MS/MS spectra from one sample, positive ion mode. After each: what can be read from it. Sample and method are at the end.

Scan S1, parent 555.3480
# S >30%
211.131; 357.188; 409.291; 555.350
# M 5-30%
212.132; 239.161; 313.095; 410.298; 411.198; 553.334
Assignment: C28H52NaO9+; most likely C28H52O9 as [M+Na]+. No structure assigned. A better scan would help confirm this. Estimated probability 0.78. RT 344 s.
Fragment ions: 555.350 = C28H52NaO9+ (precursor) | 411.198 = C19H32NaO8+ | 409.291 = C22H42NaO5+ | 239.161 = C12H24NaO3+
Structure candidates for C28H52O9 [M+Na]+, most likely first: CCCCCCCCCC(CC(=O)O)OC(=O)CC(CCCCCCC)OC1OC(C)C(O)C(O)C1O, p=30% | CCCCCCCCCC(CC(=O)OC(CCCCCCC)CC(=O)O)OC1OC(C)C(O)C(O)C1O, p=10% | other, p=60%

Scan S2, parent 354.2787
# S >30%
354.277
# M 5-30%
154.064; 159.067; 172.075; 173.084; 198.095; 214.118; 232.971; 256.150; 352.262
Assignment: C24H36NO+; most likely C24H35NO as [M+H]+. No structure assigned. RT 346 s.

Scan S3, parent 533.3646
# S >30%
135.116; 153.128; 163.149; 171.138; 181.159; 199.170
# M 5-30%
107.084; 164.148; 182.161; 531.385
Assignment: [M+H]+ of C28H52O9; a weak lead is CCCCCCCCCC(CC(=O)OC(CCCCCCC)CC(=O)O)OC1OC(C)C(O)C(O)C1O or something close to it. Class: Fatty Acyls. Estimated probability 0.52. RT 348 s.
Fragment ions: 199.170 = C12H23O2+ | 181.159 = C12H21O+ | 171.138 = C10H19O2+ | 163.149 = C12H19+ | 153.128 = C10H17O+ | 135.116 = C10H15+ | 107.084 = C8H11+
Structure candidates for C28H52O9 [M+H]+, most likely first: CCCCCCCCCC(CC(=O)OC(CCCCCCC)CC(=O)O)OC1OC(C)C(O)C(O)C1O, p=26% | CCCCCCCCCC(CC(=O)O)OC(=O)CC(CCCCCCC)OC1OC(C)C(O)C(O)C1O, p=18% | other, p=56%

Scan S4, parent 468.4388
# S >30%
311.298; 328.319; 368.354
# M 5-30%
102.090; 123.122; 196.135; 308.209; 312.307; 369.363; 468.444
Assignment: Likely CCCCCCCCCCCCCCCCCC(=O)OCCN1C(C)(C)CC(O)CC1(C)C or a close isomer (C29H57NO3, [M+H]+). Class: Fatty Acyls. Estimated probability 0.72. RT 352 s.
Fragment ions: 468.444 = C29H58NO3+ (precursor) | 368.354 = C23H46NO2+ | 328.319 = C20H42NO2+ | 311.298 = C20H39O2+ | 196.135 = C11H18NO2+ | 102.090 = C5H12NO+
Structure candidates for C29H57NO3 [M+H]+, most likely first: CCCCCCCCCCCCCCCCCC(=O)OCCN1C(C)(C)CC(O)CC1(C)C, p=72% | other, p=28%

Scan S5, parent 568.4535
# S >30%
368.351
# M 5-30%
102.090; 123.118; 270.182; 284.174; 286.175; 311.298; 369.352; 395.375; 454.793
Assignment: Best ion formula, uncertain: C33H62NO6+. A better scan would help confirm this. Estimated probability 0.71. RT 356 s.
Fragment ions: 368.351 = C23H46NO2+ | 123.118 = C9H15+ | 102.090 = C5H12NO+
Structure candidates for C33H61NO6 [M+H]+, most likely first: CCCCCCCCCCCCCCCCCC(=O)OCCN1C(C)(C)CC(OC(=O)CCC(=O)O)CC1(C)C (in silico), p=14% | other, p=86%

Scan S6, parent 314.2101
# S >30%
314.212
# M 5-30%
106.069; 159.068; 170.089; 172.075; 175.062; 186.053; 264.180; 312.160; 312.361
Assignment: Best ion formula, uncertain: C20H28NO2+. A better scan would help confirm this. RT 359 s.

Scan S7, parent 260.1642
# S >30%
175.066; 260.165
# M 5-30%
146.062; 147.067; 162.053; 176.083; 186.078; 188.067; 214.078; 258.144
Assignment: Best ion formula, uncertain: C16H22NO2+. RT 364 s.

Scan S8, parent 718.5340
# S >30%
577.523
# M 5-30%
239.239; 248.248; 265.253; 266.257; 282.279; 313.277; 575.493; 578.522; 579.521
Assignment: C39H77NO8P+; most likely C39H76NO8P as [M+H]+. No structure assigned. Class: Glycerophospholipids. Estimated probability 0.91. RT 364 s.
Fragment ions: 578.522 = C33H73NO4P+ | 577.523 = C37H69O4+ | 282.279 = C18H36NO+ | 265.253 = C18H33O+ | 239.239 = C16H31O+

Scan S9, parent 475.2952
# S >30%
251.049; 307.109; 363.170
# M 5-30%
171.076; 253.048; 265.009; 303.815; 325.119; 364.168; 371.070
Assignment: [M+H]+ of C28H43O4P; best candidate, uncertain: bis(2,4-ditert-butylphenyl) hydrogen phosphate, CC(C)(C)c1ccc(OP(=O)(O)Oc2ccc(C(C)(C)C)cc2C(C)(C)C)c(C(C)(C)C)c1. Class: Organic phosphoric acids and derivatives. Estimated probability 0.52. RT 366 s.
Fragment ions: 363.170 = C20H28O4P+ | 307.109 = C16H20O4P+ | 171.076 = C5H16O4P+
Structure candidates for C28H43O4P [M+H]+, most likely first: bis(2,4-ditert-butylphenyl) hydrogen phosphate, CC(C)(C)c1ccc(OP(=O)(O)Oc2ccc(C(C)(C)C)cc2C(C)(C)C)c(C(C)(C)C)c1, p=52% | other, p=48%

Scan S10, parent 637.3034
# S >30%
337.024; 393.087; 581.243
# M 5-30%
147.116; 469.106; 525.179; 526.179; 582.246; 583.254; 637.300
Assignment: Best ion formula, uncertain: C33H51O8P2+. Estimated probability 0.58. RT 381 s.
Fragment ions: 637.300 = C33H51O8P2+ (precursor) | 583.254 = C29H45O8P2+ (C4H6 lost) | 581.243 = C29H43O8P2+ (C4H8 lost) | 525.179 = C25H35O8P2+ | 393.087 = C15H23O8P2+ | 147.116 = C11H15+
Structure candidates for C33H50O8P2 [M+H]+, most likely first: CC(C)(C)c1ccc(OP2(=O)OCC3(CO2)COP(=O)(Oc2ccc(C(C)(C)C)cc2C(C)(C)C)OC3)c(C(C)(C)C)c1, p=47% | other, p=53%

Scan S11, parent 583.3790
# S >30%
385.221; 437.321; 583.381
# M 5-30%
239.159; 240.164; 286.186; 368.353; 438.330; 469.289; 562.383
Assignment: Best ion formula, uncertain: C30H56NaO9+. A better scan would help confirm this. Estimated probability 0.66. RT 385 s.
Fragment ions: 583.381 = C30H56NaO9+ (precursor) | 437.321 = C24H46NaO5+ | 239.159 = C12H24NaO3+
Structure candidates for C30H56O9 [M+Na]+, most likely first: CCCCCCCCCC(CC(=O)O)OC(=O)CC(CCCCCCCCC)OC1OC(C)C(O)C(O)C1O, p=31% | other, p=69%

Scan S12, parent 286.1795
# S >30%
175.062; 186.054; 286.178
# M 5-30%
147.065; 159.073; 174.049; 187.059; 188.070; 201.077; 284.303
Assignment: C18H24NO2+; most likely C18H23NO2 as [M+H]+. No structure assigned. Estimated probability 0.79. RT 397 s.
Fragment ions: 286.178 = C18H24NO2+ (precursor) | 188.070 = C11H10NO2+ (C7H14 lost) | 186.054 = C11H8NO2+
Structure candidates for C18H23NO2 [M+H]+, most likely first: 1-hydroxy-2-(non-1-en-1-yl)quinolin-4-one, CCCCCCCC=Cc1cc(=O)c2ccccc2n1O, p=31% | other, p=69%

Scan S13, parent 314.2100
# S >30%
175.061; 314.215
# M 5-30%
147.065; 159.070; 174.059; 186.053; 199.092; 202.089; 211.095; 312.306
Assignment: Best ion formula, uncertain: C20H28NO2+. RT 404 s.

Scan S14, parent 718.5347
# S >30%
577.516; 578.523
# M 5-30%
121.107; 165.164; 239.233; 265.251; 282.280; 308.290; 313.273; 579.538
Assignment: C39H77NO8P+; most likely C39H76NO8P as [M+H]+. No structure assigned. Class: Glycerophospholipids. Estimated probability 0.97. RT 420 s.
Fragment ions: 579.538 = C37H71O4+ | 578.523 = C33H73NO4P+ | 577.516 = C37H69O4+ | 313.273 = C19H37O3+ | 282.280 = C18H36NO+ | 265.251 = C18H33O+ | 165.164 = C12H21+

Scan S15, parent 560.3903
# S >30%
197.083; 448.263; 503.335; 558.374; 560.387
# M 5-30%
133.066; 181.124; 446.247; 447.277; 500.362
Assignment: C31H55NNaO6+; most likely C31H55NO6 as [M+Na]+. No structure assigned. A better scan would help confirm this. Estimated probability 0.71. RT 423 s.
Fragment ions: 560.387 = C31H55NNaO6+ (precursor) | 503.335 = C28H48NaO6+ (C3H7N lost) | 448.263 = C23H39NNaO6+ | 446.247 = C23H37NNaO6+ | 181.124 = C11H17O2+ | 133.066 = C9H9O+

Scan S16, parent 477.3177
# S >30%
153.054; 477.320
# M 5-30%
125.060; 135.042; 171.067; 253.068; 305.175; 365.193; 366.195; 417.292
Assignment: C26H46NaO6+; most likely C26H46O6 as [M+Na]+. No structure assigned. Estimated probability 0.86. RT 424 s.
Fragment ions: 477.320 = C26H46NaO6+ (precursor) | 365.193 = C18H30NaO6+ | 305.175 = C16H26NaO4+ | 171.067 = C8H11O4+ | 153.054 = C8H9O3+ | 135.042 = C6H8NaO2+ | 125.060 = C7H9O2+
Structure candidates for C26H46O6 [M+Na]+, most likely first: CCCCC(CC)COC(=O)C1CCC(OC(C)=O)CC1C(=O)OCC(CC)CCCC (in silico), p=6% | CCCCC(CC)COC(=O)C1CC(OC(C)=O)CC(C(=O)OCC(CC)CCCC)C1 (in silico), p=4% | other, p=90%

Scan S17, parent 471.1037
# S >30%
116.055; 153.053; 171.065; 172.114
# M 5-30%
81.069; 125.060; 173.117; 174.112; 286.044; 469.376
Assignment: Best ion formula, uncertain: C26H16N4NaO4+. This ion alone may not settle the call. RT 425 s.

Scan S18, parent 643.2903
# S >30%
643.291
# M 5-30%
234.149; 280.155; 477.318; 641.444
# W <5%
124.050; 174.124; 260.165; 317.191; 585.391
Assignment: C33H50NaO7P2+; most likely C33H50O7P2 as [M+Na]+. No structure assigned. This ion alone may not settle the call. Estimated probability 0.86. RT 427 s.

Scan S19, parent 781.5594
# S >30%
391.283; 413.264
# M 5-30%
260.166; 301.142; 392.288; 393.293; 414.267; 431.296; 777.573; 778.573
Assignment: Best ion formula, uncertain: C48H77O8+. This ion alone may not settle the call. Estimated probability 0.82. RT 431 s.
Fragment ions: 413.264 = C26H37O4+ | 391.283 = C24H39O4+ | 301.142 = C18H21O4+

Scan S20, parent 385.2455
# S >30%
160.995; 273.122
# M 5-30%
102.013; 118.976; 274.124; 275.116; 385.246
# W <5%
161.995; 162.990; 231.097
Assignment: C19H37N4S2+; most likely C19H36N4S2 as [M+H]+. No structure assigned. Estimated probability 0.83. RT 437 s.
Fragment ions: 385.246 = C19H37N4S2+ (precursor) | 273.122 = C11H21N4S2+
Structure candidates for C19H36N4S2 [M+H]+, most likely first: 4,6-bis(octylsulfanyl)-1,3,5-triazin-2-amine, CCCCCCCCSc1nc(N)nc(SCCCCCCCC)n1, p=23% | 6-(dioctylamino)-1H-1,3,5-triazine-2,4-dithione, CCCCCCCCN(CCCCCCCC)c1nc(=S)[nH]c(=S)[nH]1, p=9% | CCCCC(CC)CSc1nc(N)nc(SCC(CC)CCCC)n1 (in silico), p=7% | 6-[bis(2-ethylhexyl)amino]-1H-1,3,5-triazine-2,4-dithione, CCCCC(CC)CN(CC(CC)CCCC)c1nc(=S)[nH]c(=S)[nH]1, p=3% | other, p=58%

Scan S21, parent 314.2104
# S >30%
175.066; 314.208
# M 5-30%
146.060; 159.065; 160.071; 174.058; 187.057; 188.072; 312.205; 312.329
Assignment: C20H28NO2+; most likely C20H27NO2 as [M+H]+. No structure assigned. RT 437 s.

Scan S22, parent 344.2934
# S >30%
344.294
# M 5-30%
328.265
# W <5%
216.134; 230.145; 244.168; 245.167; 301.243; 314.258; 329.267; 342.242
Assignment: Best ion formula, uncertain: C23H38NO+. A better scan would help confirm this. Estimated probability 0.68. RT 444 s.
Fragment ions: 344.294 = C23H38NO+ (precursor) | 328.265 = C22H34NO+ (CH4 lost) | 244.168 = C16H22NO+

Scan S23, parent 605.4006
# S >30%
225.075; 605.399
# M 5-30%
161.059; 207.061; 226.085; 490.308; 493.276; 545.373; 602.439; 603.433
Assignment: Best ion formula, uncertain: C33H58NaO8+. Estimated probability 0.51. RT 447 s.
Fragment ions: 605.399 = C33H58NaO8+ (precursor) | 493.276 = C25H42NaO8+ | 207.061 = C9H12NaO4+ | 161.059 = C10H9O2+

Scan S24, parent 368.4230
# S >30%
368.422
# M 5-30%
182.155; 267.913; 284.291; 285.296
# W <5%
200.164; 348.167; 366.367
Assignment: Best ion formula, uncertain: C25H54N+. A better scan would help confirm this. RT 448 s.

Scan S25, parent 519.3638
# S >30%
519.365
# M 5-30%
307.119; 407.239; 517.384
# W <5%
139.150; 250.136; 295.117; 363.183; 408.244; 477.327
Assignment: Best ion formula, uncertain: C29H52NaO6+. A better scan would help confirm this. Estimated probability 0.62. RT 449 s.
Fragment ions: 519.365 = C29H52NaO6+ (precursor) | 407.239 = C21H36NaO6+ | 307.119 = C14H20NaO6+ | 295.117 = C13H20NaO6+

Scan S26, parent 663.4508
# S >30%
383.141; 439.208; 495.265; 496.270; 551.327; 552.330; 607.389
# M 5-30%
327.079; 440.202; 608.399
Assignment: [M+H]+ of C42H63O4P, probably Tris(2,4-di-tert-butylphenyl)phosphate, CC(C)(C)c1ccc(OP(=O)(Oc2ccc(C(C)(C)C)cc2C(C)(C)C)Oc2ccc(C(C)(C)C)cc2C(C)(C)C)c(C(C)(C)C)c1. Class: Organic phosphoric acids and derivatives. Estimated probability 0.83. RT 462 s.
Fragment ions: 607.389 = C38H56O4P+ (C4H8 lost) | 551.327 = C34H48O4P+ | 495.265 = C30H40O4P+ | 439.208 = C26H32O4P+ | 383.141 = C22H24O4P+
Structure candidates for C42H63O4P [M+H]+, most likely first: Tris(2,4-di-tert-butylphenyl)phosphate, CC(C)(C)c1ccc(OP(=O)(Oc2ccc(C(C)(C)C)cc2C(C)(C)C)Oc2ccc(C(C)(C)C)cc2C(C)(C)C)c(C(C)(C)C)c1, p=83% | other, p=17%

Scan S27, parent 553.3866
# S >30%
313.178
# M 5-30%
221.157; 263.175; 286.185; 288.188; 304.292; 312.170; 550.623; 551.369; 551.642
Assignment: Best ion formula, uncertain: C30H58NaO5S+. A better scan would help confirm this. Estimated probability 0.62. RT 468 s.
Fragment ions: 313.178 = C15H30NaO3S+ | 221.157 = C11H25O2S+
Structure candidates for C30H58O5S [M+Na]+, most likely first: Didodecyl 3,3'-sulphinylbispropionate, CCCCCCCCCCCCOC(=O)CC[S+]([O-])CCC(=O)OCCCCCCCCCCCC, p=20% | other, p=80%

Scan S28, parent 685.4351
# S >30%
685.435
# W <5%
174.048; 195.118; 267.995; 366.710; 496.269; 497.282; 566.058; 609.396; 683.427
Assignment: The ion is C42H63NaO4P+. This ion alone may not settle the call. RT 470 s.

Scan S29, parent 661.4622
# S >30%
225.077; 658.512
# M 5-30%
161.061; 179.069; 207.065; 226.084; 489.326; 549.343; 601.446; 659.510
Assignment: Best ion formula, uncertain: C37H66NaO8+. This spectrum alone may not be enough to confirm it. Estimated probability 0.51. RT 482 s.
Fragment ions: 549.343 = C29H50NaO8+ | 225.077 = C11H13O5+ | 161.061 = C10H9O2+

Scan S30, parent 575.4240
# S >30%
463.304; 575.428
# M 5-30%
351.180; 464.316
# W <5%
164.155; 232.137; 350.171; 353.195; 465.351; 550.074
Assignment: Best ion formula, uncertain: C33H60NaO6+. A better scan would help confirm this. Estimated probability 0.71. RT 493 s.
Fragment ions: 575.428 = C33H60NaO6+ (precursor) | 465.351 = C26H50NaO5+ | 463.304 = C25H44NaO6+ | 351.180 = C17H28NaO6+
Structure candidates for C33H60O6 [M+Na]+, most likely first: tris(2-ethylhexyl) cyclohexane-1,2,4-tricarboxylate, CCCCC(CC)COC(=O)C1CCC(C(=O)OCC(CC)CCCC)C(C(=O)OCC(CC)CCCC)C1, p=19% | tris(2-ethylhexyl) cyclohexane-1,3,5-tricarboxylate, CCCCC(CC)COC(=O)C1CC(C(=O)OCC(CC)CCCC)CC(C(=O)OCC(CC)CCCC)C1, p=6% | other, p=75%

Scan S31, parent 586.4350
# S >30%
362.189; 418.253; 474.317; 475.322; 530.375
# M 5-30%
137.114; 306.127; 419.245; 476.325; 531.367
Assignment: C36H61NO3P+; most likely C36H60NO3P as [M+H]+. No structure assigned. Class: Benzene and substituted derivatives. Estimated probability 0.79. RT 496 s.
Fragment ions: 530.375 = C32H53NO3P+ (C4H8 lost) | 474.317 = C28H45NO3P+ | 418.253 = C24H37NO3P+ | 362.189 = C20H29NO3P+
Structure candidates for C36H60NO3P [M+H]+, most likely first: CCCCN(CCCC)P(=O)(Oc1ccc(C(C)(C)C)cc1C(C)(C)C)Oc1ccc(C(C)(C)C)cc1C(C)(C)C (in silico), p=11% | CC(C)(C)c1cc(C(C)(C)C)c(OP(N)(=O)Oc2c(C(C)(C)C)cc(C(C)(C)C)cc2C(C)(C)C)c(C(C)(C)C)c1 (in silico), p=3% | other, p=86%

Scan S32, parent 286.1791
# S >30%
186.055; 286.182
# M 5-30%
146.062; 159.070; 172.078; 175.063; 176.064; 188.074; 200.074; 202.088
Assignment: C18H24NO2+; most likely C18H23NO2 as [M+H]+. No structure assigned. Class: Quinolines and derivatives. Estimated probability 0.83. RT 507 s.
Fragment ions: 286.182 = C18H24NO2+ (precursor) | 202.088 = C12H12NO2+ (C6H12 lost) | 186.055 = C11H8NO2+ | 146.062 = C9H8NO+
Structure candidates for C18H23NO2 [M+H]+, most likely first: CCCCCC=CCc1c(C)c(O)c2ccccc2[n+]1[O-], p=19% | 1-hydroxy-2-(non-1-en-1-yl)quinolin-4-one, CCCCCCCC=Cc1cc(=O)c2ccccc2n1O, p=13% | 1-hydroxy-2-[(E)-non-2-enyl]quinolin-4-one, CCCCCCC=CCc1cc(=O)c2ccccc2n1O, p=3% | other, p=65%

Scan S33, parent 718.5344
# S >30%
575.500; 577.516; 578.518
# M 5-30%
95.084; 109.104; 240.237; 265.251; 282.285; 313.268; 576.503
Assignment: The ion is C39H77NO8P+. Class: Glycerophospholipids. A better scan would help confirm this. Estimated probability 0.90. RT 516 s.
Fragment ions: 577.516 = C37H69O4+ | 265.251 = C18H33O+ | 95.084 = C7H11+

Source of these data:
Sample origin: Pseudomonas aeruginosa
Acquired on: microTOF LC
Strain: PA14
Extract: ethyl acetate/methanol
Genotype: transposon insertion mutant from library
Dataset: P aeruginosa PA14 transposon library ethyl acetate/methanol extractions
